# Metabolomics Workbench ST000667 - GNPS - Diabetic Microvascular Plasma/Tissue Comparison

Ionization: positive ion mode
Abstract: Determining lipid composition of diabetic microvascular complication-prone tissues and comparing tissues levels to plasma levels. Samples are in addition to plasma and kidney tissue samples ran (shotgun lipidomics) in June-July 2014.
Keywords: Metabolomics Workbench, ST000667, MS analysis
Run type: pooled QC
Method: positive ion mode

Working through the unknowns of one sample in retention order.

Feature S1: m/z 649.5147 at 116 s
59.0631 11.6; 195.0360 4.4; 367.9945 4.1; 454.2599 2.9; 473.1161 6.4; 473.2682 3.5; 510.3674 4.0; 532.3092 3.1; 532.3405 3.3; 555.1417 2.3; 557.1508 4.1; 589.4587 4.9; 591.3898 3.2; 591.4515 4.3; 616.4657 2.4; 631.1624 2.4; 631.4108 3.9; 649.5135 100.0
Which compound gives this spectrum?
The ion is C38H69N2O6+. This ion alone may not settle the call.

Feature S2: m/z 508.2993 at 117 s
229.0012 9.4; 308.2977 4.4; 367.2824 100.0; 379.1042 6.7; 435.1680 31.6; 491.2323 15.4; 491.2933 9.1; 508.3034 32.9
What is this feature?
The ion is C24H47NO8P+.

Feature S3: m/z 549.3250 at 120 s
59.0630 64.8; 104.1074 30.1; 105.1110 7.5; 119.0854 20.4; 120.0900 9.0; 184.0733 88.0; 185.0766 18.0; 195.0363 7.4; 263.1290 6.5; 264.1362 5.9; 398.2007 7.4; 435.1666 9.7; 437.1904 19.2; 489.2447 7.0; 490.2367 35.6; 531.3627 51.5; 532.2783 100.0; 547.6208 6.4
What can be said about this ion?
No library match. No confident formula. Small ions: 119.0854 C9H11+, 104.1074 C5H14NO+. Commonly read as 104.1074 (choline), though other structures fit.

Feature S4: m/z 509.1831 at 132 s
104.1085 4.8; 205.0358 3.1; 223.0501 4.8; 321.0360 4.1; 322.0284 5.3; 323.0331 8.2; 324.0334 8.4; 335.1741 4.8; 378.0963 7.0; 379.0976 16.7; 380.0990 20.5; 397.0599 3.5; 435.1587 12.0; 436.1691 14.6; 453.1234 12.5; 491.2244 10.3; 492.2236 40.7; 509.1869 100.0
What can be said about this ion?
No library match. No confident formula. Mass differences fit C4H8 to 453.1234. Small ions: 104.1085 C5H14NO+.

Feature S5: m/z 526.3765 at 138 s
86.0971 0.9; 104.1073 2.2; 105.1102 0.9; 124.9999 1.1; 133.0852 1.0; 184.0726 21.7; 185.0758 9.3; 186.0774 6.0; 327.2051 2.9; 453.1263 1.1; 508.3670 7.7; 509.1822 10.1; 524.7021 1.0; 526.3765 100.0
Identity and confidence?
The ion is C26H55NO7P+. What was isolated is the M+2 isotope of that ion.

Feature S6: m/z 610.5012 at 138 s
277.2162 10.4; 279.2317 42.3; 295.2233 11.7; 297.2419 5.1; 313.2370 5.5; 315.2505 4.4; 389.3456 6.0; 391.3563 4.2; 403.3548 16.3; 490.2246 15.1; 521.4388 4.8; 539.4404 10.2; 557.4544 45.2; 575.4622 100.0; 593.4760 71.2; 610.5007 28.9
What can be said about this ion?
C36H68NO6+; most likely C36H64O6 as [M+NH4]+. No structure assigned. Confidence 0.97.
Assigned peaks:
277.2162: C18H29O2+
279.2317: C18H31O2+
297.2419: C18H33O3+
313.2370: C18H33O4+
391.3563: C26H47O2+
521.4388: C36H57O2+ loss of H11NO4
557.4544: C36H61O4+ loss of 2 H2O + NH3
593.4760: C36H65O6+ loss of NH3
610.5007: C36H68NO6+ precursor

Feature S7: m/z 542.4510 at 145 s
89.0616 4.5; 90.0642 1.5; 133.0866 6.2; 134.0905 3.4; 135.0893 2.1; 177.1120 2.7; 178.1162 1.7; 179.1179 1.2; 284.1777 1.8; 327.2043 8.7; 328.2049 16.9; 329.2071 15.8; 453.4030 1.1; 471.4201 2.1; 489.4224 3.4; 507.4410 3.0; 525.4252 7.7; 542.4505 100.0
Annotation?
Best ion formula, uncertain: C28H62NO8+. What was isolated is the M+2 isotope of that ion.

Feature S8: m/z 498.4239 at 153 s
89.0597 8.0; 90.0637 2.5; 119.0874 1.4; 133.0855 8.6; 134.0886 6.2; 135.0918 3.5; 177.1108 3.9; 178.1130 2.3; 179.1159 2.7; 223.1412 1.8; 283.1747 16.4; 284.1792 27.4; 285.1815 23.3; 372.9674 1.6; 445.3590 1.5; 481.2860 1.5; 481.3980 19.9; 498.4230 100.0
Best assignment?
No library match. No confident formula. Mass differences fit NH3 to 481.3980. Small ions: 135.0918 C8H11N2+, 89.0597 C4H9O2+. Commonly read as 89.0597 (polyethylene glycol unit), though other structures fit.

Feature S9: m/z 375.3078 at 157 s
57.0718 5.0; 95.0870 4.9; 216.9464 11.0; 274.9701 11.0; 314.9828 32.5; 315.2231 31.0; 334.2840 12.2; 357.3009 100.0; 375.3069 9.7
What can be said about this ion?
Best ion formula, uncertain: C21H43O5+. Confidence 0.63.
Assigned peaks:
357.3009: C21H41O4+ loss of H2O

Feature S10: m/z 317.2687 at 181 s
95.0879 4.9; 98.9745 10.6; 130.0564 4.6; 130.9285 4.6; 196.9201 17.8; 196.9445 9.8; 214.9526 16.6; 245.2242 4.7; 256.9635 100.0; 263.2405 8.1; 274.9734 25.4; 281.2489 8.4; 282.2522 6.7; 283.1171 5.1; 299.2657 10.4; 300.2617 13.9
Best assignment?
Best ion formula, uncertain: C18H37O4+. This scan alone may not settle the call. Some main peaks are unassigned, so the spectrum may be mixed.

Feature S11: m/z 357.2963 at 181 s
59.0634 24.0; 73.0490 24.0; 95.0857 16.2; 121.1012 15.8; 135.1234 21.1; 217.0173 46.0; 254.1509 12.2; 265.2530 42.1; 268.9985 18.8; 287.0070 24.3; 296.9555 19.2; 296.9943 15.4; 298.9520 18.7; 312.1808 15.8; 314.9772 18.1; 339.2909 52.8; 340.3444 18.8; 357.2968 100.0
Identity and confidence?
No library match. No confident formula. Small ions: 121.1012 C9H13+, 95.0857 C7H11+.

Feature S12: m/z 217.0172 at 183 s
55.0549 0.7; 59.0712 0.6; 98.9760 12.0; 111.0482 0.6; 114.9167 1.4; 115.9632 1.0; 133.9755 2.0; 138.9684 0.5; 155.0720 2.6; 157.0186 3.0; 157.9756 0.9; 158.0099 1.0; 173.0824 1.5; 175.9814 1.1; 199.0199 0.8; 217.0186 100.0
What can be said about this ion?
Likely metal adduct ion. Confidence 0.62.

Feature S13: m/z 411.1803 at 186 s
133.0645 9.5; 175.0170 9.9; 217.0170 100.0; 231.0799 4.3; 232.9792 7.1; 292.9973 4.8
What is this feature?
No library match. Tentative formulas, best first: C25H23N4O2+ (score 0.14, explains 67%).

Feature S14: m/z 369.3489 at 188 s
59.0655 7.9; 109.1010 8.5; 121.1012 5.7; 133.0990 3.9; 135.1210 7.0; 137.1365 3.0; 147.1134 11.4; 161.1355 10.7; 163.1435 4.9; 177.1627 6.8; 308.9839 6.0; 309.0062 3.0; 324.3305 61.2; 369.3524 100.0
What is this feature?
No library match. No confident formula. Mass differences fit CH3NO to 324.3305. Small ions: 163.1435 C7H19N2O2+, 121.1012 C9H13+, 109.1010 C8H13+.

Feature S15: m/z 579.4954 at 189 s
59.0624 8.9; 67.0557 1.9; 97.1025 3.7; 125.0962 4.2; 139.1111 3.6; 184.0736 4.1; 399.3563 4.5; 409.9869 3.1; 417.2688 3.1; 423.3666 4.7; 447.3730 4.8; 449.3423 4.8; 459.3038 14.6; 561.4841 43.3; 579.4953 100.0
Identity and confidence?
Best ion formula, uncertain: C36H67O5+.

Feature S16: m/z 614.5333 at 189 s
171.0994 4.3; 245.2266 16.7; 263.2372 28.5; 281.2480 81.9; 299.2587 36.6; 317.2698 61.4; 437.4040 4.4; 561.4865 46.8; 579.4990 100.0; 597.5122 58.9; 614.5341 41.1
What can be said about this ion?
C36H72NO6+; most likely C36H68O6 as [M+NH4]+. No structure assigned. Confidence 0.89.
Assigned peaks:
245.2266: C18H29+
263.2372: C18H31O+
281.2480: C18H33O2+
299.2587: C18H35O3+
317.2698: C18H37O4+
561.4865: C36H65O4+ loss of 2 H2O + NH3
579.4990: C36H67O5+ loss of H2O + NH3
597.5122: C36H69O6+ loss of NH3
614.5341: C36H72NO6+ precursor

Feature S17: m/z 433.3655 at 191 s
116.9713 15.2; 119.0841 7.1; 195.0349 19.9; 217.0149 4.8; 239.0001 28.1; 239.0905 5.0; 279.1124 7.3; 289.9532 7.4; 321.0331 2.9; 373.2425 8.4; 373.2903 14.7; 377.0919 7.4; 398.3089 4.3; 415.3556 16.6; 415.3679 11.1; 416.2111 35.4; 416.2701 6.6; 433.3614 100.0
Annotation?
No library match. No confident formula. Mass differences fit H2O to 415.3556.

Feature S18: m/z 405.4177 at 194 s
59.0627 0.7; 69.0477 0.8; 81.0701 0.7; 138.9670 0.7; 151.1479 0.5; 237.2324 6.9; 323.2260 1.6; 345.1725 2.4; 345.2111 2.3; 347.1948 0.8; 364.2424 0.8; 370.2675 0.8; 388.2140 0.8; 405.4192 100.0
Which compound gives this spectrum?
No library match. No confident formula. Small ions: 151.1479 C11H19+, 81.0701 C6H9+.

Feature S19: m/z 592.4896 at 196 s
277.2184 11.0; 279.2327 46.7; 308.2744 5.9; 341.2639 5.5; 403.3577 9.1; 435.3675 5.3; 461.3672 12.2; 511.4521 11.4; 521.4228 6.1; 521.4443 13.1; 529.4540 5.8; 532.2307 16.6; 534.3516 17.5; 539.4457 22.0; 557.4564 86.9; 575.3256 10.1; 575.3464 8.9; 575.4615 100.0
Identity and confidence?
C36H66NO5+; most likely C36H62O5 as [M+NH4]+. No structure assigned. Confidence 0.87.
Assigned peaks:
277.2184: C18H29O2+
279.2327: C18H31O2+
403.3577: C27H47O2+
461.3672: C29H49O4+
511.4521: C35H59O2+ loss of CH7NO3
521.4228: C32H57O5+ loss of C4H9N
521.4443: C32H59NO4+•
539.4457: C36H59O3+ loss of 2 H2O + NH3
557.4564: C36H61O4+ loss of H2O + NH3

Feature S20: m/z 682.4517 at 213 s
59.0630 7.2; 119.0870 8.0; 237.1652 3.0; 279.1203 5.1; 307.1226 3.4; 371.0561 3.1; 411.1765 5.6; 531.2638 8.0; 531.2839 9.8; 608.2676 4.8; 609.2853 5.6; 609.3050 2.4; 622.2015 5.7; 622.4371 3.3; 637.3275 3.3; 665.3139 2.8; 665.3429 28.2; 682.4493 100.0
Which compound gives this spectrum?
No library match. No confident formula. Mass differences fit C2H4O2 to 622.4371. Small ions: 119.0870 C9H11+.

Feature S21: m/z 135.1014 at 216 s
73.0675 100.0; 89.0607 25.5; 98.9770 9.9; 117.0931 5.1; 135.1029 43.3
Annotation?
Best ion formula, uncertain: C6H15O3+. This spectrum alone may not be enough to confirm it. Some main peaks are unassigned, so the spectrum may be mixed.

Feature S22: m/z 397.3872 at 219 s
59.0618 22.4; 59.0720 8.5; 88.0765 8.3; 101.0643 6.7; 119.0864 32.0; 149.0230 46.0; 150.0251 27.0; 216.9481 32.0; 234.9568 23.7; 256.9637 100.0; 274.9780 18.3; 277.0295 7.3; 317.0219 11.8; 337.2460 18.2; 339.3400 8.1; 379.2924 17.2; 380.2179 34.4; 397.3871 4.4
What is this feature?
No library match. No confident formula. Small ions: 119.0864 C9H11+, 88.0765 C4H10NO+.

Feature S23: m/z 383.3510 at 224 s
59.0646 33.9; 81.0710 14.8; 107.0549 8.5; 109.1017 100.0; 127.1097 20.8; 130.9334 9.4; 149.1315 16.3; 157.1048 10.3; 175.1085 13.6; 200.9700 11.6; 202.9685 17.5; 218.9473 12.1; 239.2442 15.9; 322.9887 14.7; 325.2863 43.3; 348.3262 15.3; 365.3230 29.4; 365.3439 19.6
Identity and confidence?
The ion is C24H47O3+.

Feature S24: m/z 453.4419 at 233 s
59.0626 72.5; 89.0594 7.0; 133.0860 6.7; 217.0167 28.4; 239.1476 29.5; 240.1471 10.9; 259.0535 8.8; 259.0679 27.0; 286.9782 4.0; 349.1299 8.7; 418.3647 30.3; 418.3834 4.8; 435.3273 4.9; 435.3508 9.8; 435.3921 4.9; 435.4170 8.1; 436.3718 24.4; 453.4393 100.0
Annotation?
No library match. No confident formula. Small ions: 89.0594 C4H9O2+.

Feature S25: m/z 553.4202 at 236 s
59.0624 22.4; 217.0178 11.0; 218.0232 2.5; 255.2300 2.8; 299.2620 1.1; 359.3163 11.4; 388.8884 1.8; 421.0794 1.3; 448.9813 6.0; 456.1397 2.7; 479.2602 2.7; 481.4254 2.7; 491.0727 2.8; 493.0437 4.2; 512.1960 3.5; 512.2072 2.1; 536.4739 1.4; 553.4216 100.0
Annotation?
The ion is C31H57N2O6+. This ion alone may not settle the call.
